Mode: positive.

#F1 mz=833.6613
strong (>30%): 184.0737 [C5H15NO4P+] 466.2754 [C25H41NO5P+] 650.5198 [C38H71N2O4P+•] 760.5864 [C45H81N2O5P+•] 774.5135
medium (5-30%): 628.5430 [C37H75NO4P+] 649.5107 [C38H70N2O4P+] 773.5128 797.5103 810.5977
Call: A weak lead: SM 44:6;O2, C49H89N2O6P, [M+H]+. A better scan would help confirm this. (p = 0.60). RT = 405 s

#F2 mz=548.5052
strong (>30%): 149.0598 [C9H9O2+] 419.3534 [C27H47O3+] 475.4161 [C31H55O3+] 548.5057 [precursor]
medium (5-30%): 107.0499 [C7H7O+] 163.1113 [C11H15O+] 167.0699 [C9H11O3+] 205.1221 [C13H17O2+] 531.4780 [C35H63O3+]
Call: [M+NH4]+ of C35H62O3; probably Irganox 1076, CCCCCCCCCCCCCCCCCCOC(=O)CCc1cc(C(C)(C)C)c(O)c(C(C)(C)C)c1 or a near isomer. Class: Fatty Acyls. (p = 0.87). RT = 485 s.
Candidates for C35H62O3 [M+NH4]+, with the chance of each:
  39% Irganox 1076, CCCCCCCCCCCCCCCCCCOC(=O)CCc1cc(C(C)(C)C)c(O)c(C(C)(C)C)c1
  3% octadecyl 3-(2,3-ditert-butyl-4-hydroxyphenyl)propanoate, CCCCCCCCCCCCCCCCCCOC(=O)CCc1ccc(O)c(C(C)(C)C)c1C(C)(C)C
  58% not listed

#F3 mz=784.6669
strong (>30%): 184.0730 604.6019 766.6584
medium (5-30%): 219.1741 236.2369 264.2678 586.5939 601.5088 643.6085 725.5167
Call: Mass differences fit H2O to 766.6584, C6H12O6 to 604.6019. RT = 473 s

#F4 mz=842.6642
strong (>30%): 842.6599 [precursor]
medium (5-30%): 184.0739 [C5H15NO4P+] 784.5892 [C44H83NO8P+] 786.6024 [C44H85NO8P+]
weak (<5%): 783.5360
Call: Ion C48H93NO8P+, likely [M+H]+ of C48H92NO8P; structure open. Class: Glycerophospholipids. (p = 0.82). RT = 449 s

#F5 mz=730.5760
strong (>30%): 339.2896 [C21H39O3+] 730.5738 [precursor]
medium (5-30%): 392.2942 589.5535 [C39H73O3+]
weak (<5%): 184.0753 [C12H10NO+] 294.3192 307.3067 311.2687 462.2994 [C23H45NO6P+] 466.3204
Call: A weak lead: PE O-36:2, C41H80NO7P, [M+H]+. (p = 0.54). RT = 462 s

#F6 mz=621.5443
strong (>30%): 339.2907 [C21H39O3+] 603.5354 [C39H71O4+] 603.5938 621.5395
medium (5-30%): 262.2559 263.2543 337.2660 341.3037 [C21H41O3+] 526.2175 585.5837
Call: Ion formula probably C39H73O5+. RT = 485 s

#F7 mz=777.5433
strong (>30%): 777.5458 [precursor]
medium (5-30%): 478.3279 [C24H49NO6P+] 502.3322 [C26H49NO6P+] 575.5100
weak (<5%): 184.0737 [C5H15NO4P+] 649.4270 [C37H62O7P+] 664.2670 737.4461 758.5777 775.0725
Call: A weak lead: PS 34:2, C40H74NO10P, [M+NH4]+. A better scan would help confirm this. (p = 0.68). RT = 376 s

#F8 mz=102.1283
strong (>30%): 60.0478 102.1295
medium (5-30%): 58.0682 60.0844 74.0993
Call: Ion formula probably C6H16N+. RT = 447 s

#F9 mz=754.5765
strong (>30%): 754.5767 [precursor]
medium (5-30%): 363.2920 [C23H39O3+] 392.2950 613.5557 [C41H73O3+]
weak (<5%): 294.3126 307.3018 [C21H39O+] 486.3041 736.5575 736.5807 752.1674
Call: A weak lead: PE O-38:4, C43H80NO7P, [M+H]+. (p = 0.60). RT = 451 s

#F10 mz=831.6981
strong (>30%): 831.6958 [precursor]
medium (5-30%): 184.0737 [C5H15NO4P+] 773.6552 [C44H90N2O6P+]
weak (<5%): 813.6725 829.0208
Call: Likely the lipid SM 42:1;O3 (C47H95N2O7P, [M+H]+). A better scan would help confirm this. (p = 0.77). RT = 448 s

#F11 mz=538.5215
strong (>30%): 264.2706 [C18H34N+] 520.5117 [C34H66NO2+]
medium (5-30%): 236.2376 [C16H30N+] 281.0465 282.0515 282.2852 283.0478 502.5222 505.1147 521.1240
Call: A weak lead: Cer 34:1;O2, C34H67NO3, [M+H]+. (p = 0.60). RT = 409 s

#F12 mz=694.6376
strong (>30%): 579.5365 [C37H71O4+] 694.6360 [precursor]
medium (5-30%): 100.1133 [C6H14N+]
Call: Ion formula probably C43H84NO5+. (p = 0.70). RT = 476 s

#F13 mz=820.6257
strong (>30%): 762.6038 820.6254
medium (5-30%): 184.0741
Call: Ion formula probably C48H87NO7P+. A better scan would help confirm this. RT = 430 s

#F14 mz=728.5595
strong (>30%): 337.2751 [C21H37O3+] 728.5613 [precursor]
medium (5-30%): 392.2945 587.5446 [C39H71O3+]
weak (<5%): 294.3174 [C20H40N+] 339.2921 [C21H39O3+] 460.2852 [C23H43NO6P+]
Call: A weak lead: PE O-36:3, C41H78NO7P, [M+H]+. (p = 0.52). RT = 440 s

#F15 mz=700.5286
strong (>30%): 337.2751 [C21H37O3+] 364.2632 700.5303 [precursor]
medium (5-30%): 559.5107 [C37H67O3+]
weak (<5%): 266.2848 [C18H36N+] 279.2687 [C19H35O+] 460.2849 [C23H43NO6P+]
Call: A weak lead: PE O-34:3, C39H74NO7P, [M+H]+. (p = 0.58). RT = 401 s

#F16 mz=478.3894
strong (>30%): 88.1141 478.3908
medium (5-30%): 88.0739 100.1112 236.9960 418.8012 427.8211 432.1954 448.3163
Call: Ion formula C29H52NO4+; adduct and structure open. A better scan would help confirm this. Some main peaks are unassigned, so the spectrum may be mixed. RT = 480 s

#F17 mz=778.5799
strong (>30%): 387.2904 [C25H39O3+] 778.5760 [precursor]
medium (5-30%): 361.2749 [C23H37O3+] 392.2936 637.5573 [C43H73O3+]
weak (<5%): 418.3101 510.2977 [C27H45NO6P+] 760.5698 [C45H79NO6P+]
Call: A weak lead: PE O-40:6, C45H80NO7P, [M+H]+. (p = 0.55). RT = 436 s

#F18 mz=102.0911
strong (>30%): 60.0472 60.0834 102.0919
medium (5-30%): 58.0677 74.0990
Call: Ion formula probably C5H12NO+. RT = 457 s

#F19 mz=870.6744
strong (>30%): 812.6182 [C46H87NO8P+]
medium (5-30%): 184.0728
Call: Ion formula probably C48H93N3O8P+. This ion alone may not settle the call. (p = 0.51). RT = 431 s

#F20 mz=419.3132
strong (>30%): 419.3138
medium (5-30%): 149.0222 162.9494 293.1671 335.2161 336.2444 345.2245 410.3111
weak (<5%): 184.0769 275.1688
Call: Ion formula probably C24H44NaO4+. A better scan would help confirm this. RT = 450 s

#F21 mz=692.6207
strong (>30%): 692.6177 [precursor]
medium (5-30%): 100.1126 [C6H14N+]
weak (<5%): 83.0855 [C6H11+] 320.1988 607.3932 632.4692
Call: Ion C43H82NO5+, likely [M+H]+ of C43H81NO5; structure open. (p = 0.81). RT = 453 s

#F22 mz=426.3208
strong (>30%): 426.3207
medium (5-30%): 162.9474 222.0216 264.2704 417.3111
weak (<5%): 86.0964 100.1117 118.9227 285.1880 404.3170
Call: Fragments with one fitting formula: 100.1117 C6H14N+, 86.0964 C5H12N+. Often a marker: 86.0964 (leucine or isoleucine immonium); isomers are possible. RT = 462 s

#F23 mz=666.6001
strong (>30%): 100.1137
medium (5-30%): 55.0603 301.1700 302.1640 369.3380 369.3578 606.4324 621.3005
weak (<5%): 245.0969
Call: Ion formula probably C41H80NO5+. A better scan would help confirm this. RT = 448 s

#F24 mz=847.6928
strong (>30%): 760.5867 [C42H83NO8P+]
medium (5-30%): 184.0742 [C5H15NO4P+] 789.6127 [C43H86N2O8P+]
Call: Likely the lipid PC 39:1 (C47H92NO8P, [M+NH4]+). A better scan would help confirm this. (p = 0.78). RT = 406 s

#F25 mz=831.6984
strong (>30%): 669.6602 [C46H85O2+] 831.7034 [precursor]
medium (5-30%): 184.0739 [C5H15NO4P+] 651.6511 668.6622
weak (<5%): 633.6420 650.6436 [C42H84NO3+]
Call: A weak lead: SM 42:1;O3, C47H95N2O7P, [M+H]+. A better scan would help confirm this. (p = 0.51). RT = 484 s

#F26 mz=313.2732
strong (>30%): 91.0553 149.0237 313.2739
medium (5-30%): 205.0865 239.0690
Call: Ion formula probably C19H37O3+. A better scan would help confirm this. RT = 470 s

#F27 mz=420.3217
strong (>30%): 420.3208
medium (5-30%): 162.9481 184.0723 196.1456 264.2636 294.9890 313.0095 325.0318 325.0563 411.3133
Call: Unknown. RT = 483 s

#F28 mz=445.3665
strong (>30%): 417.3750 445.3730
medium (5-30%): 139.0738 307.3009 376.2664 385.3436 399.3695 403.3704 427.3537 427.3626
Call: Mass differences fit H2O to 427.3537, C2H4O2 to 385.3436. RT = 393 s

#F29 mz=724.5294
strong (>30%): 361.2757 [C23H37O3+] 364.2631 724.5305 [precursor]
medium (5-30%): 484.2832 [C25H43NO6P+] 583.5114 [C39H67O3+]
weak (<5%): 203.1791 [C15H23+] 266.2856 [C18H36N+] 279.2693 [C19H35O+] 706.5201 [C41H73NO6P+]
Call: A weak lead: PE O-36:5, C41H74NO7P, [M+H]+. (p = 0.59). RT = 396 s

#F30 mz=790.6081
strong (>30%): 184.0744 [C5H15NO4P+] 732.5566 [C40H79NO8P+]
medium (5-30%): 649.5209 [C36H74O7P+]
Call: Ion formula probably C42H85N3O8P+. This ion alone may not settle the call. (p = 0.71). RT = 367 s

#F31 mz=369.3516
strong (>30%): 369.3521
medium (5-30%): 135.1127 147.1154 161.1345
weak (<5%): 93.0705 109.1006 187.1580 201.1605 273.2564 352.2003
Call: Ion formula probably C27H45+. RT = 478 s

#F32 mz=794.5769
strong (>30%): 184.0734 [C5H15NO4P+] 653.5523 [C43H73O4+]
Call: Ion formula C45H81NO8P+; adduct and structure open. Class: Glycerophospholipids. A better scan would help confirm this. (p = 0.95). RT = 420 s

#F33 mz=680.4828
strong (>30%): 607.3924 [C38H56O4P+] 663.4545 [C42H64O4P+]
medium (5-30%): 439.2048 [C26H32O4P+] 495.2673 [C30H40O4P+] 551.3299 [C34H48O4P+] 680.4813 [precursor]
Call: [M+NH4]+ of C42H63O4P, probably Tris(2,4-di-tert-butylphenyl)phosphate, CC(C)(C)c1ccc(OP(=O)(Oc2ccc(C(C)(C)C)cc2C(C)(C)C)Oc2ccc(C(C)(C)C)cc2C(C)(C)C)c(C(C)(C)C)c1. Class: Organic phosphoric acids and derivatives. (p = 0.73). RT = 453 s.
Candidates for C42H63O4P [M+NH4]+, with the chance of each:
  73% Tris(2,4-di-tert-butylphenyl)phosphate, CC(C)(C)c1ccc(OP(=O)(Oc2ccc(C(C)(C)C)cc2C(C)(C)C)Oc2ccc(C(C)(C)C)cc2C(C)(C)C)c(C(C)(C)C)c1
  4% tris(3,5-ditert-butylphenyl) phosphate, CC(C)(C)c1cc(OP(=O)(Oc2cc(C(C)(C)C)cc(C(C)(C)C)c2)Oc2cc(C(C)(C)C)cc(C(C)(C)C)c2)cc(C(C)(C)C)c1
  23% not listed

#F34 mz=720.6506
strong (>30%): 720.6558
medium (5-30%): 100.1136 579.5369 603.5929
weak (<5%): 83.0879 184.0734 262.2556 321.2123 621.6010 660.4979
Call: Ion formula probably C45H86NO5+. RT = 481 s

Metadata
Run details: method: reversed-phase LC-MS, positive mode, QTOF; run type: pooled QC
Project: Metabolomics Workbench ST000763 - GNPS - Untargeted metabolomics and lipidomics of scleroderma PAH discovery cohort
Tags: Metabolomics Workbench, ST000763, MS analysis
